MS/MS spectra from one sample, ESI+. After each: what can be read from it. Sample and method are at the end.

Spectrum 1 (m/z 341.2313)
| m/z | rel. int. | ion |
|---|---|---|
| 111.043 | 44 | C6H7O2+ |
| 121.102 | 36 |  |
| 137.059 | 999 | C8H9O2+ |
| 138.063 | 49 |  |
| 161.100 | 33 |  |
| 175.112 | 61 | C12H15O+ |
| 203.178 | 55 |  |
| 231.174 | 102 | C16H23O+ |
| 249.184 | 64 |  |
| 277.177 | 110 |  |
-> Ion C19H33O5+, likely [M+H]+ of C19H32O5; structure open. RT 6.5 min.
Chance of each structure for C19H32O5 [M+H]+: COC(=O)CCCCCCCCCCC1(OC)OC(=O)C(C)=C1C 0.25; CCOC(=O)CCCCCCCCCCC1(O)OC(=O)C(C)=C1C (in silico) 0.03; something else 0.72

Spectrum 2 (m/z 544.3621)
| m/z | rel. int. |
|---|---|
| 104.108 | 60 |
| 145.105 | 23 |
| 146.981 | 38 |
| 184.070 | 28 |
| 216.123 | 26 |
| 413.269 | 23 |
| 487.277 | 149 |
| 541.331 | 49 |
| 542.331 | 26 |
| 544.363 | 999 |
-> Tentative composition C32H50NO6+. Another ion of the same compound would help confirm this. RT 6.5 min.

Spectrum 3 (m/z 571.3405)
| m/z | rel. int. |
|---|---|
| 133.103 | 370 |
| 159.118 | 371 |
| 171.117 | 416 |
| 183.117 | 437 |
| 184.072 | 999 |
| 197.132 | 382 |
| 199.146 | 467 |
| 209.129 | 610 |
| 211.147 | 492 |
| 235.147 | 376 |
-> Low-mass fragments fit 171.117 C13H15+. Formula: undetermined. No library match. RT 6.7 min.

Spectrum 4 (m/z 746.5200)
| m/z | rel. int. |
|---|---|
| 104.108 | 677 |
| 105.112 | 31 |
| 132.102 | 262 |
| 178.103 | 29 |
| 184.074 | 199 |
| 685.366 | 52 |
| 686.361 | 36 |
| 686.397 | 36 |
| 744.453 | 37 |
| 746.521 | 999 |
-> Low-mass fragments fit 132.102 C6H14NO2+, 104.108 C5H14NO+. Formula: undetermined. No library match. RT 6.9 min.

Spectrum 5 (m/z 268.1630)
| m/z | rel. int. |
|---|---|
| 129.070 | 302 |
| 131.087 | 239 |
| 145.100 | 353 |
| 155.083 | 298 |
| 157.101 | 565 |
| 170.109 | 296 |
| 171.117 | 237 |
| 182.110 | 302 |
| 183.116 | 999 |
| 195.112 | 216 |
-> Formula: undetermined. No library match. RT 7.1 min.

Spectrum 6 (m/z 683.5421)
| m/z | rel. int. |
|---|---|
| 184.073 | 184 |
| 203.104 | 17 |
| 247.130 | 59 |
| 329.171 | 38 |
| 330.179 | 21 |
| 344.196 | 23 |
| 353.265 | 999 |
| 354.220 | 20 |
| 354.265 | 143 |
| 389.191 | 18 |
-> Composition C38H76NaO8+; not identified further. RT 7.3 min.

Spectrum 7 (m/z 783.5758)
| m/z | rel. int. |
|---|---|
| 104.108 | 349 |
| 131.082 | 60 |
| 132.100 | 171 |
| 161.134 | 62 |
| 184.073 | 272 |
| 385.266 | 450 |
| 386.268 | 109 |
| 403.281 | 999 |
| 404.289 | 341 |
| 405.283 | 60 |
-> Low-mass fragments fit 131.082 C5H11N2O2+, 104.108 C5H14NO+. Formula: undetermined. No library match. RT 7.5 min.

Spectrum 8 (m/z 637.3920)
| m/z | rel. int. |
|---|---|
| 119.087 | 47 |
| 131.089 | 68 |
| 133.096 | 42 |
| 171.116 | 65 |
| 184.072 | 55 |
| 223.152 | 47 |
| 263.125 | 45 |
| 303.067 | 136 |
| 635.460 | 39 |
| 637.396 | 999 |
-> Formula: undetermined. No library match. RT 7.6 min.

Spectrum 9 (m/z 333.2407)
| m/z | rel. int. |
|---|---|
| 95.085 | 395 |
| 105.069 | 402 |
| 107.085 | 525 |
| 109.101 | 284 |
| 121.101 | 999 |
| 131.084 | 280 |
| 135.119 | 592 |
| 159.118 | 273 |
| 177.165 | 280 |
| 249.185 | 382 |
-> Low-mass fragments fit 121.101 C9H13+, 109.101 C8H13+, 107.085 C8H11+, 105.069 C8H9+, 95.085 C7H11+. Formula: undetermined. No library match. RT 7.7 min.

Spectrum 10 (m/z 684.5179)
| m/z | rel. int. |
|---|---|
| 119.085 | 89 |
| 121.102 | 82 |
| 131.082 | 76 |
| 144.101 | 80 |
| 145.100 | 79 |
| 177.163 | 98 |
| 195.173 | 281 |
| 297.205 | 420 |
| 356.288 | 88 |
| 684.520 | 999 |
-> Low-mass fragments fit 131.082 C5H11N2O2+. Formula: undetermined. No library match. RT 8.0 min.

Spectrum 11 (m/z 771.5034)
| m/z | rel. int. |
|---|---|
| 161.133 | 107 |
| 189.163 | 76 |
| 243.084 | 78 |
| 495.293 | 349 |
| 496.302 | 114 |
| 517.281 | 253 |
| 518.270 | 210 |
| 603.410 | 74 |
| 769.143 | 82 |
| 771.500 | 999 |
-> Low-mass fragments fit 161.133 C12H17+. Formula: undetermined. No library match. RT 8.8 min.

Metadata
Study organism: Coral
Mass spectrometer: Q Exactive
Run details: material: whole coral
Project: Coral Organelles
Accession: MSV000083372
